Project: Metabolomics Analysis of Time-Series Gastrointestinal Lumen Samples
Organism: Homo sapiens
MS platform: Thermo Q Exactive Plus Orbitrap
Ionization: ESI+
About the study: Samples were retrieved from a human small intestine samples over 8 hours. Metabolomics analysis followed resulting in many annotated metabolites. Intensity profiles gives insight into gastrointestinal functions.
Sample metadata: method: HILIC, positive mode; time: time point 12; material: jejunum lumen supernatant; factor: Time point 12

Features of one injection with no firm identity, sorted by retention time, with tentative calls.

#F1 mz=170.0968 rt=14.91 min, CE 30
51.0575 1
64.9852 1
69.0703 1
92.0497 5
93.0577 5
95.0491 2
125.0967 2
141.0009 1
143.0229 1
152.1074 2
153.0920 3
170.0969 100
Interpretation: The ion is C12H12N+.

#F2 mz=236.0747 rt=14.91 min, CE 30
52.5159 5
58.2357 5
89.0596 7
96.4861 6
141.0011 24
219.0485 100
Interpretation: The ion is C12H14NO2S+. Estimated probability 0.92.
Peaks: m/z 141.0011 C6H5O2S+ (loss of C6H9N) | m/z 219.0485 C12H11O2S+ (loss of NH3)

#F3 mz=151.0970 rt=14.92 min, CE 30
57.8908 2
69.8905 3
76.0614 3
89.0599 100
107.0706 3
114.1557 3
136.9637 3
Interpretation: Ion C6H15O4+, likely [M+H]+ of C6H14O4; structure open. Estimated probability 0.82.
Structure candidates for C6H14O4 [M+H]+, most likely first: Triethylene glycol, OCCOCCOCCO (11%) | something else (89%)
Peaks: m/z 89.0599 C4H9O2+ (loss of C2H6O2)

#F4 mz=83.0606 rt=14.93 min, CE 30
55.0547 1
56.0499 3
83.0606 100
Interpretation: Ion C4H7N2+, likely [M+H]+ of C4H6N2; structure open. A better scan would help confirm this. Estimated probability 0.75.
Structure candidates for C4H6N2 [M+H]+, most likely first: Fomepizole, Cc1cn[nH]c1 (29%) | 1-Methylimidazole, Cn1ccnc1 (4%) | 4-methylimidazole, Cc1cnc[nH]1 (4%) | something else (63%)
Peaks: m/z 56.0499 C3H6N+ (loss of HCN) | m/z 83.0606 C4H7N2+ precursor

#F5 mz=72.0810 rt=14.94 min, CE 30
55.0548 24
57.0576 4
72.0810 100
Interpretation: The ion is C4H10N+. Estimated probability 1.00.
Peaks: m/z 55.0548 C4H7+ (loss of NH3) | m/z 72.0810 C4H10N+ precursor

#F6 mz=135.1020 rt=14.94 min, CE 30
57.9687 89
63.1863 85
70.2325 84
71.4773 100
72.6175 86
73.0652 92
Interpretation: The ion is C6H15O3+. A better scan would help confirm this. Some main peaks are unassigned, so the spectrum may be mixed.

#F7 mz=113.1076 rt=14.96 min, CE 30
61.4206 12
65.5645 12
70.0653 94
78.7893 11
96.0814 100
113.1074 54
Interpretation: The ion is C6H13N2+. Estimated probability 1.00.
Structure candidates for C6H12N2 [M+H]+, most likely first: 2,4,5-trimethyl-2,3-dihydro-1H-imidazole, CC1=C(C)NC(C)N1 (9%) | 5,6-dimethyl-1,2,3,6-tetrahydropyrazine, CC1=NCCNC1C (9%) | 1,2,3,6,7,8-hexahydro-1,4-diazocine, C1=NCCNCCC1 (7%) | 1-[(2R)-pyrrolidin-2-yl]ethanimine, CC(=N)C1CCCN1 (3%) | something else (72%)
Peaks: m/z 70.0653 C4H8N+ (loss of C2H5N) | m/z 96.0814 C6H10N+ (loss of NH3) | m/z 113.1074 C6H13N2+ precursor

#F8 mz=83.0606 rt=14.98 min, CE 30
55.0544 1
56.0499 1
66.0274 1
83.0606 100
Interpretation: Ion C4H7N2+, likely [M+H]+ of C4H6N2; structure open. Estimated probability 0.87.
Structure candidates for C4H6N2 [M+H]+, most likely first: Fomepizole, Cc1cn[nH]c1 (33%) | 4-methylimidazole, Cc1cnc[nH]1 (6%) | 2-Methylimidazole, Cc1ncc[nH]1 (6%) | something else (55%)
Peaks: m/z 56.0499 C3H6N+ (loss of HCN) | m/z 83.0606 C4H7N2+ precursor

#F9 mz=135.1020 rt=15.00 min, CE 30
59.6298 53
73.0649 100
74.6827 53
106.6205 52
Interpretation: The ion is C6H15O3+. A better scan would help confirm this. Some main peaks are unassigned, so the spectrum may be mixed.
